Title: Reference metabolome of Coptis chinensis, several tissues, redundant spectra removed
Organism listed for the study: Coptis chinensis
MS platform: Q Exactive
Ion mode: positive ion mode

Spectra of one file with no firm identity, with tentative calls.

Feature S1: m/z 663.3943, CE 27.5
strong (>30%): 61.029 [C2H5O2+] 67.055 [C5H7+] 81.071 [C6H9+] 83.086 [C6H11+] 85.029 [C4H5O2+] 95.086 [C7H11+] 97.029 [C5H5O2+] 98.985 336.123 337.129 [C17H21O7+] 337.273 [C21H37O3+] 339.289 [C21H39O3+] 352.154 353.157
ID: Ion formula probably C33H59O13+.

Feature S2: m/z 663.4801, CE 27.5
strong (>30%): 663.481 [C37H68NaO8+ (precursor)]
medium (5-30%): 393.261 [C21H38NaO5+]
weak (<5%): 75.912 95.856 149.106 293.209 [C16H30NaO3+] 336.125 459.423
ID: Ion formula probably C37H68NaO8+.
Structure candidates for C37H68O8 [M+Na]+, most likely first: 0.20 CCCCC(CC)C(=O)OCC(COC(=O)C(CC)CCCC)(COC(=O)C(CC)CCCC)COC(=O)C(CC)CCCC; 0.80 something else

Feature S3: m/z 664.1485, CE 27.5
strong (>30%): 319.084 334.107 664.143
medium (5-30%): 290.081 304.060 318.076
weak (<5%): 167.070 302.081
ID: Tentative formulas, best first: C27H31NNaO17+ (100% of fragment height); C22H35NO20P+ (100% of fragment height); C29H30NO17+ (100% of fragment height). The first would be C27H31NO17 as [M+Na]+. Under C27H31NNaO17+: main product ions: 334.107 C20H16NO4+, 318.076 C19H12NO4+, 304.060 C18H10NO4+, 302.081 C19H12NO3+, 290.081 C18H12NO3+, 167.070 C9H11O3+. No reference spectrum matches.

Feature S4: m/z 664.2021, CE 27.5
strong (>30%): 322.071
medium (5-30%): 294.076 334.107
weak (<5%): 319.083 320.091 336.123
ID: Tentative formulas, best first: C34H34NO13+ (93% of fragment height). Under C34H34NO13+: fragments: 336.123 C20H18NO4+, 334.107 C20H16NO4+, 322.071 C18H12NO5+, 320.091 C19H14NO4+, 294.076 C17H12NO4+. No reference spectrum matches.

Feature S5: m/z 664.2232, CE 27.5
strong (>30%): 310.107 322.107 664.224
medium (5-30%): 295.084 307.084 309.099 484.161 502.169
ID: Tentative formulas, best first: C31H38NO15+ (100% of fragment height). Under C31H38NO15+: fragments: 502.169 C25H28NO10+, 484.161 C25H26NO9+, 322.107 C19H16NO4+, 310.107 C18H16NO4+. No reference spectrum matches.

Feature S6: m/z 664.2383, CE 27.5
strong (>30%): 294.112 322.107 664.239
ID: Tentative formulas, best first: C35H38NO12+ (100% of fragment height). Under C35H38NO12+: fragments: 322.107 C19H16NO4+, 294.112 C18H16NO3+. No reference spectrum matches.

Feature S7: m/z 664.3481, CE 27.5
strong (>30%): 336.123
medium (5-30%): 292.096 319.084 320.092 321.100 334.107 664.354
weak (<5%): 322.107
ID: Tentative formulas, best first: C38H50NO9+ (97% of fragment height). The first would be C38H49NO9 as [M+H]+. Under C38H50NO9+: main product ions: 336.123 C20H18NO4+, 334.107 C20H16NO4+, 322.107 C19H16NO4+, 320.092 C19H14NO4+. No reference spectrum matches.

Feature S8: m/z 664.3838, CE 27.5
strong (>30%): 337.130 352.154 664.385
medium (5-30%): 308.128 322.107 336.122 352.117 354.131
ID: Tentative formulas, best first: C39H54NO8+ (100% of fragment height). The first would be C39H53NO8 as [M+H]+. Under C39H54NO8+: assigned ions: 352.154 C21H22NO4+, 352.117 C20H18NO5+, 336.122 C20H18NO4+, 322.107 C19H16NO4+, 308.128 C19H18NO3+. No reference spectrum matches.
